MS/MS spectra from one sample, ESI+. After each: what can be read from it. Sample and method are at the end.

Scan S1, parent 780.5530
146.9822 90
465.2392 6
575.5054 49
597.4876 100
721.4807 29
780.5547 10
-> Precursor loses C3H9N to 721.4807. C42H80NNaO8P+; most likely C42H80NO8P as [M+Na]+. No structure assigned. Class: Glycerophospholipids. Confidence 0.83. It comes off at 18.8 min.

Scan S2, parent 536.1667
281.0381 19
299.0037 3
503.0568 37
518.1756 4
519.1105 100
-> Likely siloxane background ion. This scan alone may not settle the call. Confidence 0.93. It comes off at 18.7 min.

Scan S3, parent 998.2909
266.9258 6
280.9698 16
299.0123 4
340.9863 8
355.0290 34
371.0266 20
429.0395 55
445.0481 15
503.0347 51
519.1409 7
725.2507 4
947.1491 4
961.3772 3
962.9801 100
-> Likely siloxane background ion. This scan alone may not settle the call. Confidence 0.93. It comes off at 19.0 min.

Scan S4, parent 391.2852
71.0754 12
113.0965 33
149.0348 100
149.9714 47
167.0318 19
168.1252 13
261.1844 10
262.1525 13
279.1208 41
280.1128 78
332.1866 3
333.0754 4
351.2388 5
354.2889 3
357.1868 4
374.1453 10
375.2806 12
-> Tentative composition C24H39O4+. Some main peaks are unassigned, so the spectrum may be mixed. It comes off at 18.0 min.

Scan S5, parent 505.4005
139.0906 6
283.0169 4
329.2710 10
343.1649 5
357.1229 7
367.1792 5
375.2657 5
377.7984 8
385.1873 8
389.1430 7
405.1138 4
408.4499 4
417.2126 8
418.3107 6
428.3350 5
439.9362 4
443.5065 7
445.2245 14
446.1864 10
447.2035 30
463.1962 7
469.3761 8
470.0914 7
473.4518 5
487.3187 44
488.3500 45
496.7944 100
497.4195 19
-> Tentative composition C30H53N2O4+. This scan alone may not settle the call. Some main peaks are unassigned, so the spectrum may be mixed. It comes off at 18.9 min.

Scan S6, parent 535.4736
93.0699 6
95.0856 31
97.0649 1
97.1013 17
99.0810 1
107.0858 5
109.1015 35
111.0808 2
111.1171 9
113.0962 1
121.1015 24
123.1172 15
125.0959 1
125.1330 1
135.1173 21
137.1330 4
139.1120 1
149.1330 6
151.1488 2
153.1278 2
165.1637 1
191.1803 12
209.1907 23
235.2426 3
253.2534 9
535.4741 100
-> Tentative composition C34H63O4+. It comes off at 17.9 min.

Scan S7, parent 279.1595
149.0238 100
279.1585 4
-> C16H23O4+; most likely C16H22O4 as [M+H]+. No structure assigned. Class: Benzene and substituted derivatives. Confidence 0.85. It comes off at 18.2 min.
Structure candidates for C16H22O4 [M+H]+, most likely first: Octyl hydrogen phthalate, CCCCCCCCOC(=O)c1ccccc1C(=O)O 0.28; Diisobutyl phthalate, CC(C)COC(=O)c1ccccc1C(=O)OCC(C)C 0.05; Dibutyl phthalate, CCCCOC(=O)c1ccccc1C(=O)OCCCC 0.05; other 0.62

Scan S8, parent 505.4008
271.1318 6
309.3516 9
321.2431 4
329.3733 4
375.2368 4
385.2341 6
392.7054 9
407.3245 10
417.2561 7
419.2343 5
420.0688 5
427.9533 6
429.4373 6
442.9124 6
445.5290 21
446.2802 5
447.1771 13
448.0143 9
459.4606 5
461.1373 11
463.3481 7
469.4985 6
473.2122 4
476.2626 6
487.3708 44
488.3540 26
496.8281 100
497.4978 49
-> Tentative composition C30H53N2O4+. This scan alone may not settle the call. Some main peaks are unassigned, so the spectrum may be mixed. It comes off at 19.4 min.

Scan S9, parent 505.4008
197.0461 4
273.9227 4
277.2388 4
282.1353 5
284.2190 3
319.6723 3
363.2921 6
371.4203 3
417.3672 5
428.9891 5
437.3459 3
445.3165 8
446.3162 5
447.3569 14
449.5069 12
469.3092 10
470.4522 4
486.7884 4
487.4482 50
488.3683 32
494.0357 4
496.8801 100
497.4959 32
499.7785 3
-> Tentative composition C30H53N2O4+. This scan alone may not settle the call. It comes off at 18.1 min.

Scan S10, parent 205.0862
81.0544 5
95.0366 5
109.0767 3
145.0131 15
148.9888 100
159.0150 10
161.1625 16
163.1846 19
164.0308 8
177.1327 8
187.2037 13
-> Tentative composition C12H13O3+. This scan alone may not settle the call. Some main peaks are unassigned, so the spectrum may be mixed. It comes off at 19.1 min.

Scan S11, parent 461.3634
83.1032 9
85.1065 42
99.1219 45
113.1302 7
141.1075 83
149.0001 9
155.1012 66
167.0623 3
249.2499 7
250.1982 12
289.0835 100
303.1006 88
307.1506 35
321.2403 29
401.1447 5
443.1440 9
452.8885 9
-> Tentative composition C29H49O4+. This scan alone may not settle the call. Some main peaks are unassigned, so the spectrum may be mixed. It comes off at 19.4 min.

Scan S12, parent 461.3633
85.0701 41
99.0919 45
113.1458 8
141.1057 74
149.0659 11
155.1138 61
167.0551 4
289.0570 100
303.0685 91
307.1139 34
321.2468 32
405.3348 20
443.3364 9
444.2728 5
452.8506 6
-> Ion formula C29H49O4+; adduct and structure open. This scan alone may not settle the call. Some main peaks are unassigned, so the spectrum may be mixed. It comes off at 18.1 min.

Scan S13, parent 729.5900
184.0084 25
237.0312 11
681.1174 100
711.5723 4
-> Tentative composition C41H82N2O6P+. This scan alone may not settle the call. Some main peaks are unassigned, so the spectrum may be mixed. It comes off at 18.6 min.

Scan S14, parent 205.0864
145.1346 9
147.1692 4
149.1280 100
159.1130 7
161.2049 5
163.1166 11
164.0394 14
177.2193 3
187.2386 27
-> Tentative composition C12H13O3+. This scan alone may not settle the call. Some main peaks are unassigned, so the spectrum may be mixed. It comes off at 19.7 min.

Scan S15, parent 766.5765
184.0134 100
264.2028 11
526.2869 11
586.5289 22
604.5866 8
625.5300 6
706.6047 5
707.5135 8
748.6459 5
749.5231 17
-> Tentative composition C44H81NO7P+. Class: Glycerophospholipids. This scan alone may not settle the call. Confidence 0.83. It comes off at 19.6 min.

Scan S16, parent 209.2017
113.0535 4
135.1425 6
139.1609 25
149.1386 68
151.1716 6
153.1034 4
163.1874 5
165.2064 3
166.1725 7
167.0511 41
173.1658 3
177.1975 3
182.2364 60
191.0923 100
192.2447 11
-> Ion formula C13H25N2+; adduct and structure open. This scan alone may not settle the call. Some main peaks are unassigned, so the spectrum may be mixed. It comes off at 19.2 min.

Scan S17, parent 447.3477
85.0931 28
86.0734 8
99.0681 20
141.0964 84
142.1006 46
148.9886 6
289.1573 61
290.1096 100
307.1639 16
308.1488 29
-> Tentative composition C28H47O4+. This scan alone may not settle the call. Some main peaks are unassigned, so the spectrum may be mixed. It comes off at 18.0 min.

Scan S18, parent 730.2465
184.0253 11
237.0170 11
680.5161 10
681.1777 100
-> Unknown. It comes off at 18.6 min.

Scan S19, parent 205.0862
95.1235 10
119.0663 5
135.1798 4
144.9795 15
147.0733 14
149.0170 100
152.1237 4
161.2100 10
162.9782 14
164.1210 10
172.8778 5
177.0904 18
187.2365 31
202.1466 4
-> Precursor loses CO to 177.0904. Tentative composition C12H13O3+. This scan alone may not settle the call. Some main peaks are unassigned, so the spectrum may be mixed. It comes off at 18.2 min.

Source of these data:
Instrument: LTQ Velos ETD
Run type: pooled QC
Method: LC-MS/MS lipidomics, positive mode
Data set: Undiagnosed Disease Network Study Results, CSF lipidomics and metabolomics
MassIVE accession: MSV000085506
